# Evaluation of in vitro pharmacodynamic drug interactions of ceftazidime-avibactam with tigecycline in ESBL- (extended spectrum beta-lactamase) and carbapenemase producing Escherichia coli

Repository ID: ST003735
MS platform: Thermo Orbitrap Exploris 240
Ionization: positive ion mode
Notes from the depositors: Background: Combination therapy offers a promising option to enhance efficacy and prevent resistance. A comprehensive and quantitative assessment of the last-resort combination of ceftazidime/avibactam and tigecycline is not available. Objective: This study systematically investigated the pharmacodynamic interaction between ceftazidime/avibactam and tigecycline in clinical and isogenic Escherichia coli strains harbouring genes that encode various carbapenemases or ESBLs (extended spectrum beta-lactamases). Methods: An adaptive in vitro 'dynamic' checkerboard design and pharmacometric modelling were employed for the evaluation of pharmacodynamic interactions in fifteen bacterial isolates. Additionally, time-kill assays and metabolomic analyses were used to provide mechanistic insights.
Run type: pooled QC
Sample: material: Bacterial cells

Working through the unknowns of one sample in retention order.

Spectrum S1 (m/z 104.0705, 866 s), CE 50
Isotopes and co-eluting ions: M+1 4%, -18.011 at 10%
pic 56.0494 / 1000 <C3H6N+ (loss of CH4O2)> | pic 57.0335 / 51 <C3H5O+ (loss of CH5NO)> | pic 58.0652 / 135 <C3H8N+ (loss of CH2O2)> | pic 61.0106 / 617 | pic 87.0445 / 68 <C4H7O2+ (loss of NH3)> | pic 87.1000 / 90
Assignment: Likely formula C4H9NO2 ([M+H]+, ion C4H10NO2+). (p = 0.86).
Candidates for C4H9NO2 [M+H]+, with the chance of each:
  (3-aminooxetan-3-yl)methanol, NC1(CO)COC1: 11%
  not listed: 89%

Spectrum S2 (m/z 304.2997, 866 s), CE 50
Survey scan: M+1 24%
pic 58.0650 / 347 <C3H8N+> | pic 60.0556 / 136 | pic 70.0651 / 673 <C4H8N+> | pic 81.0767 / 36 | pic 84.0442 / 49 | pic 84.0809 / 115 <C5H10N+> | pic 91.0542 / 1000 <C7H7+> | pic 112.0870 / 80 | pic 116.0706 / 55 | pic 158.0932 / 40 | pic 175.1193 / 122 | pic 212.2372 / 175 <C14H30N+ (loss of C7H8)> | pic 287.1365 / 59 | pic 304.2999 / 291 <precursor>
Assignment: Likely Benzododecinium, CCCCCCCCCCCC[N+](C)(C)Cc1ccccc1 or a close isomer (C21H38N, [M]+). Class: Benzene and substituted derivatives. (p = 0.88).
Candidates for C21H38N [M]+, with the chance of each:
  Benzododecinium, CCCCCCCCCCCC[N+](C)(C)Cc1ccccc1: 88%
  not listed: 12%

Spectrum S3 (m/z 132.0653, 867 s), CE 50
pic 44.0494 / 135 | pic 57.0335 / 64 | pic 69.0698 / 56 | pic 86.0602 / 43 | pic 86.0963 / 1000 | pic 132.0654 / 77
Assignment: Composition C5H10NO3+; not identified further. Much of the strong signal is not assigned to this ion. The spectrum may be mixed.

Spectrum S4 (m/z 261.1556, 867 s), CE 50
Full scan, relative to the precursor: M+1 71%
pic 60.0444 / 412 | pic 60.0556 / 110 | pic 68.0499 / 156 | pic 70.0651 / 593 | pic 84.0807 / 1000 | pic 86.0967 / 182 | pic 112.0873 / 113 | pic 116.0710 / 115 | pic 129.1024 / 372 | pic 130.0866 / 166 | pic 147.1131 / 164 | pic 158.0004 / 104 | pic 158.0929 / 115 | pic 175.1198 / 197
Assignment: By mass alone: 147.1131 C6H15N2O2+, 130.0866 C6H12NO2+, 129.1024 C6H13N2O+, 86.0967 C5H12N+, 84.0807 C5H10N+, 70.0651 C4H8N+, 68.0499 C4H6N+, 60.0444 C2H6NO+. Commonly read as 86.0967 (leucine or isoleucine immonium), 84.0807 (lysine or pipecolate immonium), 70.0651 (proline immonium), though other structures fit.

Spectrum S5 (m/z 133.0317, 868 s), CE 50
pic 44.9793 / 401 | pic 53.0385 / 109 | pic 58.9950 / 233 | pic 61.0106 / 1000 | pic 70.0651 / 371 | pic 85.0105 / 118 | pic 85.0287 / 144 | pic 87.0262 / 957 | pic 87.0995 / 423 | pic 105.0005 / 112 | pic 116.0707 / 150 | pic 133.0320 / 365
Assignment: Losses from the precursor: CH2O2 to 87.0262. By mass alone: 85.0287 C4H5O2+, 53.0385 C4H5+. The spectrum may be mixed.

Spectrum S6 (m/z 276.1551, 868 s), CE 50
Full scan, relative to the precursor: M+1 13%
pic 56.0494 / 32 | pic 84.0444 / 88 <C4H6NO+ (loss of C7H16N2O4)> | pic 84.0807 / 1000 <C5H10N+ (loss of C6H12N2O5)> | pic 129.1023 / 104 <C6H13N2O+ (loss of C5H9NO4)> | pic 130.0861 / 60 <C6H12NO2+ (loss of C5H10N2O3)> | pic 147.1127 / 38
Assignment: [M+H]+ of C11H21N3O5; a weak lead is lysylglutamic acid, NCCCCC(N)C(=O)NC(CCC(=O)O)C(=O)O or something close to it. Class: Carboxylic acids and derivatives. (p = 0.54).
Candidates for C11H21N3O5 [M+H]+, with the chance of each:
  lysylglutamic acid, NCCCCC(N)C(=O)NC(CCC(=O)O)C(=O)O: 54%
  gamma-Glutamyllysine, NCCCCC(NC(=O)CCC(N)C(=O)O)C(=O)O: 3%
  not listed: 43%

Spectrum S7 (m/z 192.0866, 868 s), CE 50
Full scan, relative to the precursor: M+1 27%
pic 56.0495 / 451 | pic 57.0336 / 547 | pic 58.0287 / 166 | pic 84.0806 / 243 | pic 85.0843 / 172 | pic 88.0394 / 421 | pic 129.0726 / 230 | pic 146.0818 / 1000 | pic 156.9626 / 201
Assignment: Losses from the precursor: CH2O2 to 146.0818. By mass alone: 88.0394 C3H6NO2+, 84.0806 C5H10N+, 58.0287 C2H4NO+, 57.0336 C3H5O+, 56.0495 C3H6N+. Commonly read as 84.0806 (lysine or pipecolate immonium), though other structures fit.

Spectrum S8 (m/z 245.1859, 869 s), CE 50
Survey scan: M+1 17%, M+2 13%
pic 60.0443 / 78 <C2H6NO+ (loss of C10H19NO2)> | pic 69.0697 / 40 | pic 70.0651 / 347 <C4H8N+ (loss of C8H17NO3)> | pic 86.0964 / 1000 <C5H12N+ (loss of C7H13NO3)> | pic 165.9955 / 41 | pic 229.0254 / 37
Assignment: [M+H]+ of C12H24N2O3; a weak lead is H-Leu-Ile-OH, CCC(C)C(NC(=O)C(N)CC(C)C)C(=O)O or something close to it. Class: Carboxylic acids and derivatives. (p = 0.57)

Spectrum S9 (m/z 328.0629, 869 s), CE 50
pic 60.0444 / 1000 <C2H6NO+> | pic 70.0650 / 257 <C4H8N+> | pic 84.0808 / 375 <C5H10N+> | pic 110.0713 / 330 <C5H8N3+> | pic 120.0113 / 275 <C3H6NO2S+> | pic 148.0071 / 314 <C4H6NO3S+ (loss of C5H12N2O3S)> | pic 207.0444 / 354
Assignment: Likely formula C9H17N3O6S2 ([M+H]+, ion C9H18N3O6S2+). Class: Carboxylic acids and derivatives. A better scan would help confirm this. (p = 0.93).
Candidates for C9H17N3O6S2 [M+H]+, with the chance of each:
  NC(CSSCC(NC(=O)C(N)CO)C(=O)O)C(=O)O (in silico): 15%
  NC(CSSC(C(=O)C(N)CO)C(N)C(=O)O)C(=O)O: 3%
  NC(CSSCC(N)C(=O)NC(CO)C(=O)O)C(=O)O (in silico): 3%
  not listed: 79%

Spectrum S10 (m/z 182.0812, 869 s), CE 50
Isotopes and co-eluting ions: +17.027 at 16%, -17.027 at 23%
pic 43.9381 / 507 | pic 107.9181 / 503 | pic 119.0483 / 791 <C8H7O+ (loss of CH5NO2)> | pic 123.0439 / 826 <C7H7O2+ (loss of C2H5NO)> | pic 136.0753 / 1000 <C8H10NO+ (loss of CH2O2)>
Assignment: Likely formula C9H11NO3 ([M+H]+, ion C9H12NO3+). (p = 0.88).
Candidates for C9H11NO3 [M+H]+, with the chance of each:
  o-Tyrosine, NC(Cc1ccccc1O)C(=O)O: 30%
  Tyrosine, NC(Cc1ccc(O)cc1)C(=O)O: 19%
  3-Hydroxyphenylalanine, NC(Cc1cccc(O)c1)C(=O)O: 3%
  not listed: 48%

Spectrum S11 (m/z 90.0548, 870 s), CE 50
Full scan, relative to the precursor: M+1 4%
pic 44.0494 / 1000 <C2H6N+ (loss of CH2O2)> | pic 72.0808 / 31 | pic 73.0842 / 34 | pic 90.0550 / 31 <precursor>
Assignment: Tentatively Alanine, CC(N)C(=O)O (C3H7NO2, [M+H]+). Class: Carboxylic acids and derivatives. (p = 0.65).
Candidates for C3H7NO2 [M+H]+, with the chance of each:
  Alanine, CC(N)C(=O)O: 65%
  Sarcosine, CNCC(=O)O: 6%
  not listed: 29%

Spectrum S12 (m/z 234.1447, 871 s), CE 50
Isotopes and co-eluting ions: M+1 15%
pic 60.0443 / 332 <C2H6NO+ (loss of C7H14N2O3)> | pic 84.0807 / 1000 <C5H10N+ (loss of C4H10N2O4)> | pic 129.1022 / 248 <C6H13N2O+ (loss of C3H7NO3)> | pic 130.0863 / 254 <C6H12NO2+ (loss of C3H8N2O2)> | pic 147.1129 / 160 <C6H15N2O2+ (loss of C3H5NO2)> | pic 234.1457 / 40 <precursor>
Assignment: Likely Seryl-lysine, NCCCCC(NC(=O)C(N)CO)C(=O)O or a close isomer (C9H19N3O4, [M+H]+). Class: Carboxylic acids and derivatives. (p = 0.78).
Candidates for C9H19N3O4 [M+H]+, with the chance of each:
  Seryl-lysine, NCCCCC(NC(=O)C(N)CO)C(=O)O: 78%
  not listed: 22%

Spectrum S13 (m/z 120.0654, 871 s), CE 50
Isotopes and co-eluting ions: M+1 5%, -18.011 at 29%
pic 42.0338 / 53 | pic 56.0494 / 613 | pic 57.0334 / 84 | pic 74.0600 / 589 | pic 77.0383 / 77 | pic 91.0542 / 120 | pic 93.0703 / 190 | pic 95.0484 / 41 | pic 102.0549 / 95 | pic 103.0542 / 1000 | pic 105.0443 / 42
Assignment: Composition C4H10NO3+; not identified further.

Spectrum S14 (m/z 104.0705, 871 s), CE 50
pic 56.0494 / 1000 <C3H6N+ (loss of CH4O2)> | pic 57.0335 / 121 <C3H5O+ (loss of CH5NO)> | pic 58.0652 / 94 <C3H8N+ (loss of CH2O2)> | pic 61.0106 / 550 | pic 74.0601 / 91 <C3H8NO+ (loss of CH2O)> | pic 87.0434 / 65 <C4H7O2+ (loss of NH3)> | pic 87.0998 / 114 | pic 94.9650 / 51 | pic 104.0711 / 109 <precursor>
Assignment: Likely formula C4H9NO2 ([M+H]+, ion C4H10NO2+). (p = 0.86).
Candidates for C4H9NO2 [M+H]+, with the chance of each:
  (3-aminooxetan-3-yl)methanol, NC1(CO)COC1: 11%
  not listed: 89%

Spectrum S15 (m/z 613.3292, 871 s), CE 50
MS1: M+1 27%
pic 70.0653 / 264 <C4H8N+> | pic 84.0808 / 395 <C5H10N+> | pic 95.0609 / 185 <C5H7N2+> | pic 110.0712 / 1000 <C5H8N3+> | pic 122.0716 / 452 <C6H8N3+> | pic 129.1026 / 154 <C6H13N2O+> | pic 167.0928 / 311 <C7H11N4O+> | pic 195.0881 / 494 <C8H11N4O2+> | pic 222.0880 / 216 <C10H12N3O3+> | pic 239.1139 / 757 <C10H15N4O3+> | pic 352.1962 / 299 <C15H30NO8+> | pic 388.3843 / 168 | pic 410.8076 / 148 | pic 521.0963 / 158
Assignment: Likely formula C26H44N8O9 ([M+H]+, ion C26H45N8O9+). Class: Polypeptides. (p = 0.90)

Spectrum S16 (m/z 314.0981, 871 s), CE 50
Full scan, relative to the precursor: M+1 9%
pic 81.0448 / 102 <C4H5N2+> | pic 83.0603 / 555 <C4H7N2+> | pic 84.0806 / 156 <C5H10N+> | pic 93.0448 / 227 <C5H5N2+> | pic 95.0288 / 84 | pic 95.0606 / 269 <C5H7N2+> | pic 109.0638 / 194 <C7H9O+> | pic 110.0712 / 1000 <C5H8N3+> | pic 113.0238 / 161 <C5H5O3+> | pic 179.0816 / 102 <C9H11N2O2+ (loss of C3H5NO5)> | pic 224.1036 / 601 <C10H14N3O3+ (loss of C2H2O4)> | pic 268.0939 / 546 | pic 274.3325 / 93 | pic 314.0989 / 325 <precursor>
Assignment: Likely formula C12H15N3O7 ([M+H]+, ion C12H16N3O7+). Class: Carboxylic acids and derivatives. (p = 0.80)

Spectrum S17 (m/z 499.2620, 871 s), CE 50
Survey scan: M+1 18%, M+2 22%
pic 70.0650 / 1000 <C4H8N+> | pic 169.1082 / 116 <C7H13N4O+> | pic 179.0520 / 115 | pic 197.1019 / 166 <C7H17O6+> | pic 352.8053 / 119 | pic 499.2660 / 303 <precursor>
Assignment: Likely formula C20H34N8O7 ([M+H]+, ion C20H35N8O7+). Class: Polypeptides. A better scan would help confirm this. (p = 0.90).
Candidates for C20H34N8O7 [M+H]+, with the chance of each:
  N=C(N)NCCCC(N)C(=O)NCC(=O)N1CCCC1C(=O)N1CC(O)CC1C(=O)NCC(=O)O (in silico): 14%
  not listed: 86%

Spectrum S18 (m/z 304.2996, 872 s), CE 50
pic 60.0555 / 172 | pic 70.0650 / 1000 <C4H8N+> | pic 84.0443 / 38 | pic 91.0541 / 31 | pic 98.0600 / 31 | pic 112.0869 / 103 | pic 116.0707 / 39 | pic 158.0923 / 30 | pic 175.1190 / 129 | pic 245.1131 / 35 | pic 287.1348 / 100
Assignment: [M]+ of C21H38N; a weak lead is Benzododecinium, CCCCCCCCCCCC[N+](C)(C)Cc1ccccc1 or something close to it. (p = 0.68) The spectrum may be mixed.
Candidates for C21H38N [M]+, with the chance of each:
  Benzododecinium, CCCCCCCCCCCC[N+](C)(C)Cc1ccccc1: 68%
  not listed: 32%

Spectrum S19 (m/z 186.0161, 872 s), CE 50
pic 88.0392 / 1000 <C3H6NO2+ (loss of H3PO4)> | pic 101.9560 / 143 | pic 126.0611 / 157 | pic 143.8841 / 178 | pic 168.0364 / 175 | pic 181.0329 / 151
Assignment: Tentatively O-phosphoserine, NC(COP(=O)(O)O)C(=O)O (C3H8NO6P, [M+H]+). (p = 0.52).
Candidates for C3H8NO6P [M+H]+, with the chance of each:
  O-phosphoserine, NC(COP(=O)(O)O)C(=O)O: 52%
  (3-amino-2-hydroxy-3-oxopropyl) dihydrogen phosphate, NC(=O)C(O)COP(=O)(O)O: 4%
  not listed: 44%

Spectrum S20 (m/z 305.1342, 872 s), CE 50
pic 60.0555 / 214 | pic 70.0650 / 1000 <C4H8N+> | pic 71.0683 / 439 | pic 84.0445 / 31 | pic 84.0806 / 60 <C5H10N+> | pic 91.0543 / 35 | pic 112.0868 / 87 | pic 113.0910 / 49 | pic 175.1189 / 77 | pic 176.1224 / 77 | pic 245.1333 / 33 | pic 246.1174 / 39 | pic 288.1383 / 133
Assignment: Best ion formula, uncertain: C12H21N2O7+. (p = 0.61) The spectrum may be mixed.

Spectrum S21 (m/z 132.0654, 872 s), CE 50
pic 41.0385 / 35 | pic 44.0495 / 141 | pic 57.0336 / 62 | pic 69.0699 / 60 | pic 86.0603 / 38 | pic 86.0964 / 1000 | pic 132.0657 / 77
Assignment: Composition C5H10NO3+; not identified further. Much of the strong signal is not assigned to this ion. The spectrum may be mixed.

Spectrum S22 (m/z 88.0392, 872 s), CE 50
pic 42.0337 / 1000 <C2H4N+ (loss of CH2O2)> | pic 46.9617 / 173 | pic 66.9289 / 197 | pic 70.0287 / 288 <C3H4NO+ (loss of H2O)> | pic 88.0392 / 562 <precursor>
Assignment: Likely formula C3H5NO2 ([M+H]+, ion C3H6NO2+). (p = 0.83)

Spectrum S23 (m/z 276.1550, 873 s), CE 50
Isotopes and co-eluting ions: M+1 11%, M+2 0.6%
pic 84.0807 / 1000 <C5H10N+ (loss of C6H12N2O5)> | pic 129.1023 / 56 <C6H13N2O+ (loss of C5H9NO4)>
Assignment: [M+H]+ of C11H21N3O5; a weak lead is lysylglutamic acid, NCCCCC(N)C(=O)NC(CCC(=O)O)C(=O)O or something close to it. Class: Carboxylic acids and derivatives. (p = 0.54).
Candidates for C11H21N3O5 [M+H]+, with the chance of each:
  lysylglutamic acid, NCCCCC(N)C(=O)NC(CCC(=O)O)C(=O)O: 54%
  gamma-Glutamyllysine, NCCCCC(NC(=O)CCC(N)C(=O)O)C(=O)O: 3%
  not listed: 43%

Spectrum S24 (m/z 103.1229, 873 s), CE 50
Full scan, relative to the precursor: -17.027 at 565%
pic 57.0527 / 60 | pic 69.0702 / 94 | pic 86.0964 / 1000 <C5H12N+ (loss of NH3)> | pic 93.9680 / 56
Assignment: Likely Cadaverine, NCCCCCN (C5H14N2, [M+H]+). Class: Organonitrogen compounds. (p = 0.85).
Candidates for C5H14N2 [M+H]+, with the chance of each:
  Cadaverine, NCCCCCN: 85%
  not listed: 15%

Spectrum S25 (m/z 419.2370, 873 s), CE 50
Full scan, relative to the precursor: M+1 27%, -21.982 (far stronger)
pic 70.0655 / 583 <C4H8N+> | pic 178.0588 / 1000 <C6H9N3NaO2+> | pic 282.1806 / 978 <C14H24N3O3+ (loss of C4H8N3NaO)> | pic 419.2386 / 920 <precursor>
Assignment: Likely formula C18H32N6O4 ([M+Na]+, ion C18H32N6NaO4+). Class: Polypeptides. (p = 0.97).
Candidates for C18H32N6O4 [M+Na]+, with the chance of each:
  CCC(C)C(NC(=O)C(N)CCCCN)C(=O)NC(Cc1cnc[nH]1)C(=O)O: 7%
  CC(C)CC(N)C(=O)NC(CCCCN)C(=O)NC(Cc1cnc[nH]1)C(=O)O: 4%
  CC(C)CC(NC(=O)C(N)CCCCN)C(=O)NC(Cc1cnc[nH]1)C(=O)O: 3%
  not listed: 86%

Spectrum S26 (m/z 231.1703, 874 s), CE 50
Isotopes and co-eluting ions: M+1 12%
pic 55.0542 / 162 <C4H7+ (loss of C7H16N2O3)> | pic 69.0698 / 65 <C5H9+ (loss of C6H14N2O3)> | pic 72.0807 / 1000 <C4H10N+ (loss of C7H13NO3)> | pic 86.0964 / 776 <C5H12N+ (loss of C6H11NO3)>
Assignment: Likely formula C11H22N2O3 ([M+H]+, ion C11H23N2O3+). Class: Carboxylic acids and derivatives. (p = 0.95).
Candidates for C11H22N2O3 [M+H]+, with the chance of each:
  Valylleucine, CC(C)CC(NC(=O)C(N)C(C)C)C(=O)O: 13%
  ValylIsoleucine, CCC(C)C(NC(=O)C(N)C(C)C)C(=O)O: 9%
  not listed: 78%

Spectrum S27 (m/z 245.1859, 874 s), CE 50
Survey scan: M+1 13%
pic 69.0700 / 59 <C5H9+ (loss of C7H16N2O3)> | pic 70.0649 / 211 <C4H8N+ (loss of C8H17NO3)> | pic 84.0807 / 54 <C5H10N+ (loss of C7H15NO3)> | pic 86.0964 / 1000 <C5H12N+ (loss of C7H13NO3)>
Assignment: [M+H]+ of C12H24N2O3; a weak lead is H-Leu-Ile-OH, CCC(C)C(NC(=O)C(N)CC(C)C)C(=O)O or something close to it. Class: Carboxylic acids and derivatives. (p = 0.58)

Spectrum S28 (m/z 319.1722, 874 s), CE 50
pic 60.0445 / 407 <C2H6NO+> | pic 67.0078 / 289 | pic 70.0650 / 1000 <C4H8N+> | pic 84.0810 / 346 <C5H10N+> | pic 158.0933 / 437 | pic 190.2317 / 294
Assignment: Likely formula C11H22N6O5 ([M+H]+, ion C11H23N6O5+). Class: Polypeptides. A better scan would help confirm this. (p = 0.93).
Candidates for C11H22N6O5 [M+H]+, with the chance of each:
  Gly-Ser-Arg, NCC(=O)NC(CO)C(=O)NC(CCCN=C(N)N)C(=O)O: 32%
  not listed: 68%

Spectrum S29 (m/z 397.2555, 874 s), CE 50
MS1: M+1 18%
pic 83.0600 / 34 | pic 84.0807 / 632 <C5H10N+> | pic 86.0964 / 77 <C5H12N+> | pic 95.0603 / 45 <C5H7N2+> | pic 110.0712 / 816 <C5H8N3+> | pic 129.1022 / 211 <C6H13N2O+> | pic 152.1434 / 39 | pic 156.0767 / 1000 <C6H10N3O2+> | pic 197.1651 / 52 <C11H21N2O+> | pic 269.1610 / 95 <C12H21N4O3+ (loss of C6H12N2O)> | pic 397.2581 / 31 <precursor>
Assignment: [M+H]+ of C18H32N6O4; a weak lead is CC(C)CC(NC(=O)C(Cc1cnc[nH]1)NC(=O)C(N)CCCCN)C(=O)O or something close to it. Class: Polypeptides. (p = 0.53)
